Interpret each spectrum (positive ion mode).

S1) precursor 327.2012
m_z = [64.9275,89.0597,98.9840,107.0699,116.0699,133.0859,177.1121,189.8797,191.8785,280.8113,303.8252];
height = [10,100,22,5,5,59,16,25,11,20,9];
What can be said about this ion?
Fragments with one fitting formula: 133.0859 C6H13O3+, 89.0597 C4H9O2+. It comes off at 4.4 min.

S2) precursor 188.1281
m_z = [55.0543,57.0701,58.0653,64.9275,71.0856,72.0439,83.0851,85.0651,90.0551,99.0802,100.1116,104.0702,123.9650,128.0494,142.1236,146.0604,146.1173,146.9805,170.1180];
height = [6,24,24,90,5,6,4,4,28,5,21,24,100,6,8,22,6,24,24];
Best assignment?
Fragments with one fitting formula: 170.1180 C9H16NO2+, 146.1173 C7H16NO2+, 104.0702 C4H10NO2+, 90.0551 C3H8NO2+, 72.0439 C3H6NO+, 58.0653 C3H8N+, 57.0701 C4H9+, 55.0543 C4H7+. It comes off at 4.4 min.

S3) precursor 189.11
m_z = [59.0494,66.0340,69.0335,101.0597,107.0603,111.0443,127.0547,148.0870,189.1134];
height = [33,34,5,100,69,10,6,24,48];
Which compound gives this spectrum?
Fragments with one fitting formula: 107.0603 C6H7N2+, 66.0340 C4H4N+. It comes off at 4.4 min.

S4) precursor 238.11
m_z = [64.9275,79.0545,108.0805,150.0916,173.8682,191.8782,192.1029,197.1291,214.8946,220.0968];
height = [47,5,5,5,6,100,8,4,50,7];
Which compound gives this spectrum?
Fragments with one fitting formula: 108.0805 C7H10N+, 79.0545 C6H7+. It comes off at 4.4 min.

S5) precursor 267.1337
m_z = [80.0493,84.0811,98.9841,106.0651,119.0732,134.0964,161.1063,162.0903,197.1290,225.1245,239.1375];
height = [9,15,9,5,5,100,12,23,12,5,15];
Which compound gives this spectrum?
Fragments with one fitting formula: 134.0964 C9H12N+, 106.0651 C7H8N+, 84.0811 C5H10N+, 80.0493 C5H6N+. It comes off at 4.4 min.

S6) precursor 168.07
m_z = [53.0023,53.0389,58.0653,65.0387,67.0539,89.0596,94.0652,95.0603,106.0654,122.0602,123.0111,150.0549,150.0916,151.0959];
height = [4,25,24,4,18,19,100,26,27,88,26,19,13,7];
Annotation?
Fragments with one fitting formula: 106.0654 C7H8N+, 95.0603 C5H7N2+, 94.0652 C6H8N+, 89.0596 C4H9O2+, 58.0653 C3H8N+. It comes off at 4.4 min.

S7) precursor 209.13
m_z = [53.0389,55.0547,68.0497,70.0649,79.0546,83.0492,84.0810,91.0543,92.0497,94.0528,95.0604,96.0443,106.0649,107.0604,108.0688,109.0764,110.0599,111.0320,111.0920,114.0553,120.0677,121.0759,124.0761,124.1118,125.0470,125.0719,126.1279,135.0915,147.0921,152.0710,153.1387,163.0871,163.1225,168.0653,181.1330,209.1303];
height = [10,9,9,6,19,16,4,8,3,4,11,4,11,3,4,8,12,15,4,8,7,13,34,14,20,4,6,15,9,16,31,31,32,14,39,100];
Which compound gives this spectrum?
Fragments with one fitting formula: 153.1387 C9H17N2+, 152.0710 C8H10NO2+, 147.0921 C9H11N2+, 135.0915 C8H11N2+, 126.1279 C8H16N+, 124.1118 C8H14N+, 124.0761 C7H10NO+, 121.0759 C7H9N2+, 114.0553 C5H8NO2+, 111.0920 C6H11N2+, 110.0599 C6H8NO+, 109.0764 C6H9N2+, 107.0604 C6H7N2+, 106.0649 C7H8N+, 96.0443 C5H6NO+, 95.0604 C5H7N2+, 92.0497 C6H6N+, 91.0543 C7H7+, 84.0810 C5H10N+, 83.0492 C5H7O+, 79.0546 C6H7+, 70.0649 C4H8N+, 68.0497 C4H6N+, 55.0547 C4H7+, 53.0389 C4H5+. It comes off at 4.4 min.

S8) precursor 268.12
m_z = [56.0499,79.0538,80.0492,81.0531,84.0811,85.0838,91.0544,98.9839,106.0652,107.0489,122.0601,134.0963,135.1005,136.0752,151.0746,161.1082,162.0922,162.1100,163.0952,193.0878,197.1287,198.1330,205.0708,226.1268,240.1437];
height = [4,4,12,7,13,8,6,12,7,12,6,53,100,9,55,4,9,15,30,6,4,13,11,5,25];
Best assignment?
Fragments with one fitting formula: 134.0963 C9H12N+, 122.0601 C7H8NO+, 107.0489 C7H7O+, 106.0652 C7H8N+, 91.0544 C7H7+, 84.0811 C5H10N+, 80.0492 C5H6N+. It comes off at 4.4 min.

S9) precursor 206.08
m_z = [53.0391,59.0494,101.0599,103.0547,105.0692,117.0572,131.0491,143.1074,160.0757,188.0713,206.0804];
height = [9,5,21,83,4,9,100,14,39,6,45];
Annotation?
Fragments with one fitting formula: 103.0547 C8H7+, 101.0599 C5H9O2+. It comes off at 4.4 min.

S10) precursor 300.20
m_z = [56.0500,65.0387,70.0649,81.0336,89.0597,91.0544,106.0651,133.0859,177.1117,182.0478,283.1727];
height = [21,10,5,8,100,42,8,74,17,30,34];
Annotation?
Fragments with one fitting formula: 91.0544 C7H7+, 89.0597 C4H9O2+, 81.0336 C5H5O+, 65.0387 C5H5+. It comes off at 4.4 min.

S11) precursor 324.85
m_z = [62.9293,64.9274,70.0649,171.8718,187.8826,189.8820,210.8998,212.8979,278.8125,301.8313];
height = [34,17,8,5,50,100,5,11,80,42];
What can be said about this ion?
Reads as inorganic or metal-containing ion. Confidence 0.80. It comes off at 4.4 min.

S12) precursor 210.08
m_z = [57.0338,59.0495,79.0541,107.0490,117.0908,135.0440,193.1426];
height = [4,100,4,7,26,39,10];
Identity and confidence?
Fragments with one fitting formula: 117.0908 C6H13O2+, 59.0495 C3H7O+. It comes off at 4.4 min.

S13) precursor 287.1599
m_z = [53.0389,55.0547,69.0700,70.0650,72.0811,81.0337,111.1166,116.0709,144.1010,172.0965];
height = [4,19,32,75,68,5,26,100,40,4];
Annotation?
Fragments with one fitting formula: 116.0709 C5H10NO2+, 111.1166 C8H15+, 72.0811 C4H10N+, 70.0650 C4H8N+, 69.0700 C5H9+, 55.0547 C4H7+. It comes off at 4.5 min.

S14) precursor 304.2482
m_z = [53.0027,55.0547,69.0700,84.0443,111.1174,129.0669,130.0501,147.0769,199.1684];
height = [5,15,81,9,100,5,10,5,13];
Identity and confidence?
Fragments with one fitting formula: 84.0443 C4H6NO+, 69.0700 C5H9+, 55.0547 C4H7+. It comes off at 4.5 min.

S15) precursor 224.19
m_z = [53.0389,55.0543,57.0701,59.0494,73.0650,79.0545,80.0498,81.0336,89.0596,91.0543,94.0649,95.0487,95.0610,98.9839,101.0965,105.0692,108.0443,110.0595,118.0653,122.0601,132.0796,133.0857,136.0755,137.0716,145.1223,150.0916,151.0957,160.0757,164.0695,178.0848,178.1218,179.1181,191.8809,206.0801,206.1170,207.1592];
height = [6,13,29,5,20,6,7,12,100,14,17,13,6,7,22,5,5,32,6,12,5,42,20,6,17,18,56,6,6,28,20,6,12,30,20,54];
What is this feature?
Unassigned. It comes off at 4.5 min.

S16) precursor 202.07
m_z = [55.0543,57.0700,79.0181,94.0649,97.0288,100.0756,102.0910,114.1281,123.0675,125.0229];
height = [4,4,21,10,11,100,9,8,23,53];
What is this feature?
Fragments with one fitting formula: 125.0229 C6H5O3+, 102.0910 C5H12NO+, 100.0756 C5H10NO+, 97.0288 C5H5O2+, 94.0649 C6H8N+, 79.0181 C5H3O+. It comes off at 4.5 min.

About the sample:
Organism or sample type: Homo sapiens
Mass spectrometer: Q Exactive
Study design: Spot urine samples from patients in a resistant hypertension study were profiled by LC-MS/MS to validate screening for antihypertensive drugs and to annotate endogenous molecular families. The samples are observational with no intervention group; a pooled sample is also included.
Method: pHILIC, Q Exactive, positive mode MS/MS
Extract: chloroform/methanol/water (1:3:1)
Smoking: ExSmoker
Material: urine
Clinical group: resistant hypertension patients
Dataset: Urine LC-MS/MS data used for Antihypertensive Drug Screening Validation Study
